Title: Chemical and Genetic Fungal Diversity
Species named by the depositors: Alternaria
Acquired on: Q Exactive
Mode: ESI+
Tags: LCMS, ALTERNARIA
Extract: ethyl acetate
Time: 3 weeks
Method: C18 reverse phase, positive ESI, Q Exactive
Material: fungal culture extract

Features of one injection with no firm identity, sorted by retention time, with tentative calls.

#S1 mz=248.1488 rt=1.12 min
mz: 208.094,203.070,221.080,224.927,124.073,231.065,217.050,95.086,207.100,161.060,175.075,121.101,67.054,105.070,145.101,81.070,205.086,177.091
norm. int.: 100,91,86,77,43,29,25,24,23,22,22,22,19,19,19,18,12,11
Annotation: Ion formula probably C11H22NO5+. This spectrum alone may not be enough to confirm it. Much of the strong signal is not assigned to this ion.

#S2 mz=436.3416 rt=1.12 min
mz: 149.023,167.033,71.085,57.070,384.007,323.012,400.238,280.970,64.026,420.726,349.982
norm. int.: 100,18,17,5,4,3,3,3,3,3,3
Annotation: Likely formula C26H42O4 ([M+NH4]+, ion C26H46NO4+). Confidence 0.92.
Assigned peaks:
  57.070 = C4H9+
  71.085 = C5H11+
  149.023 = C8H5O3+
  167.033 = C8H7O4+
Ranked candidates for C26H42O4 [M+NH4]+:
  Dinonyl phthalate, CCCCCCCCCOC(=O)c1ccccc1C(=O)OCCCCCCCCC: 0.11
  Octyl decyl phthalate, CCCCCCCCCCOC(=O)c1ccccc1C(=O)OCCCCCCCC: 0.05
  1-O-heptyl 2-O-undecyl benzene-1,2-dicarboxylate, CCCCCCCCCCCOC(=O)c1ccccc1C(=O)OCCCCCCC: 0.04
  bis(2-ethylheptyl) benzene-1,2-dicarboxylate, CCCCCC(CC)COC(=O)c1ccccc1C(=O)OCC(CC)CCCCC: 0.03
  something else: 0.77

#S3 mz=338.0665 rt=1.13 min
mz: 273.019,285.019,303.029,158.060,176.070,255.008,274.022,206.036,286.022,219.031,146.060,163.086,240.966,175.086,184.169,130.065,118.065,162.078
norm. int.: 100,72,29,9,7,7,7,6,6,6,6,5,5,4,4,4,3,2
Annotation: Likely formula C12H14Cl2N2O4 ([M+NH4]+, ion C12H18Cl2N3O4+). Confidence 0.86.
Assigned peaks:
  146.060 = C9H8NO+
  158.060 = C10H8NO+
  163.086 = C9H11N2O+
  175.086 = C10H11N2O+
  176.070 = C10H10NO2+
  206.036 = C11H9ClNO+
  219.031 = C11H8ClN2O+
  255.008 = C11H9Cl2N2O+ (loss of CH9NO3)
  273.019 = C11H11Cl2N2O2+ (loss of CH7NO2)
  285.019 = C12H11Cl2N2O2+ (loss of 2 H2O + NH3)
  303.029 = C12H13Cl2N2O3+ (loss of H2O + NH3)
Ranked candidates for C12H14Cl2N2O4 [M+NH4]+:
  NC(=O)c1ccc(C(O)C(CO)NC(=O)C(Cl)Cl)cc1: 0.18
  O=CNc1ccc(C(O)C(CO)NC(=O)C(Cl)Cl)cc1 (in silico): 0.12
  something else: 0.70
